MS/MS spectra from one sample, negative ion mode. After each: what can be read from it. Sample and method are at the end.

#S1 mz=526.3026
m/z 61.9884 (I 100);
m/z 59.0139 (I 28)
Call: Small ions: 59.0139 C2H3O2-. Ranked ion formulas (unconfirmed): C27H44NO9- 0.81. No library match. Collision energy 27.5.

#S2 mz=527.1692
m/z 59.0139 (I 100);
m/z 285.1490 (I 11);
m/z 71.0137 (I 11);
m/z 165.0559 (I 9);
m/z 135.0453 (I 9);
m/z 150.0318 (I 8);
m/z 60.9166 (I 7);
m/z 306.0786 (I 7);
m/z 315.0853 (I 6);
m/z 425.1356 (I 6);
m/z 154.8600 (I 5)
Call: Small ions: 71.0137 C3H3O2-, 59.0139 C2H3O2-. Formula: undetermined. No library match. Collision energy 27.5.

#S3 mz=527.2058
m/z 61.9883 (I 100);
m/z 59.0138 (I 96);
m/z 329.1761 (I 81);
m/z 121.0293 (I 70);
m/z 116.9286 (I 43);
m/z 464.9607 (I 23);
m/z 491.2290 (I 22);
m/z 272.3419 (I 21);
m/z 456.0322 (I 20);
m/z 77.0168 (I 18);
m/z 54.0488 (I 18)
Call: Precursor loses HCl to 491.2290. Small ions: 121.0293 C7H5O2-, 59.0138 C2H3O2-. Formula: undetermined. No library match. Collision energy 27.5.

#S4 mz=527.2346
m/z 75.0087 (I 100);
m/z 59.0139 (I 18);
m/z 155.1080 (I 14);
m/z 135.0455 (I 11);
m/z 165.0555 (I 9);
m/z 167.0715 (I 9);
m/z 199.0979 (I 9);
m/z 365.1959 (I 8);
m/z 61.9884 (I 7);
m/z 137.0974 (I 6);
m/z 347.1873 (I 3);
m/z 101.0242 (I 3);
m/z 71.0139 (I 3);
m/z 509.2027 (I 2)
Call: Tentative composition C22H39O14-. Collision energy 27.5.

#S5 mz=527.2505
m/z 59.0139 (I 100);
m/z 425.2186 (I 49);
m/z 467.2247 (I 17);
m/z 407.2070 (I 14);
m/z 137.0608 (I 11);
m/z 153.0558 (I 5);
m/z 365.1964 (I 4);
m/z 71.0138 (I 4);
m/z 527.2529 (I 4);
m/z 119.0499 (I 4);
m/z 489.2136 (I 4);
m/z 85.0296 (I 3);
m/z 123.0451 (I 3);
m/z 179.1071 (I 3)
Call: Fragment formulas: 425.2186 C22H33O8-, 407.2070 C22H31O7-, 59.0139 C2H3O2-. C26H39O11-; most likely C26H40O11 as [M-H]-. No structure assigned. Collision energy 27.5.

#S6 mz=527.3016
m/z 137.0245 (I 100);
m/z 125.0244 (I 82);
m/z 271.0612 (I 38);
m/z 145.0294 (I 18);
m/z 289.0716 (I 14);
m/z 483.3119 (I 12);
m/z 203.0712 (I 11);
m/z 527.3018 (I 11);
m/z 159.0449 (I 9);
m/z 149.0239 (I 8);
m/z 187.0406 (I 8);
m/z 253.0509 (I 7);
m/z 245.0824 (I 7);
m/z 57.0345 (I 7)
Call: Precursor loses CO2 to 483.3119. Likely CCCCCCCCCCCCCCCC(=O)OC1Cc2c(O)cc(O)cc2OC1c1ccc(O)c(O)c1 or a close isomer (C31H44O7, [M-H]-). Likely class: Flavonoids. Collision energy 27.5.
Candidates for C31H44O7 [M-H]-, with the chance of each: CCCCCCCCCCCCCCCC(=O)OC1Cc2c(O)cc(O)cc2OC1c1ccc(O)c(O)c1 75%; CCCCCCCCCCCCCCCC(=O)OC1Cc2ccc(O)c(O)c2OC1c1ccc(O)c(O)c1 6%; none of these 19%

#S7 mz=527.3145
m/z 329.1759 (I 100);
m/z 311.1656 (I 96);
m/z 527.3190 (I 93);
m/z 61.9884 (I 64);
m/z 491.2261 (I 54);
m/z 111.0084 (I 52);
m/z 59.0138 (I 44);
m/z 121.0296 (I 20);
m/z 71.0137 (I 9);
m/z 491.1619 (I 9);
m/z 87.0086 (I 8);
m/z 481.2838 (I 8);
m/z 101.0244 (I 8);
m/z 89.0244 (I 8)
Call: Small ions: 111.0084 C5H3O3-, 101.0244 C4H5O3-, 89.0244 C3H5O3-, 87.0086 C3H3O3-, 71.0137 C3H3O2-, 59.0138 C2H3O2-. Formula: undetermined. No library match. Collision energy 27.5.

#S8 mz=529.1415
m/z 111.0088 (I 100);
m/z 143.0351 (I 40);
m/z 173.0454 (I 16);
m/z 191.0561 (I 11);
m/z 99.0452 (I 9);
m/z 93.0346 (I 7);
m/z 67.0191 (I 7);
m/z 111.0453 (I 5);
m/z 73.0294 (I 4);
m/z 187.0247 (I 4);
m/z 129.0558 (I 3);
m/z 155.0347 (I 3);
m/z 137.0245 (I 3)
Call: Ranked ion formulas (unconfirmed): C19H29O17- 0.68; C30H26O7P- 0.24. Assuming C19H29O17-: assigned ions: 173.0454 C7H9O5-, 143.0351 C6H7O4-, 111.0088 C5H3O3-. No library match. Collision energy 27.5.

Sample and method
Organism listed for the study: Taxus wallichiana var. chinensis
Mass spectrometer: Q Exactive
Title: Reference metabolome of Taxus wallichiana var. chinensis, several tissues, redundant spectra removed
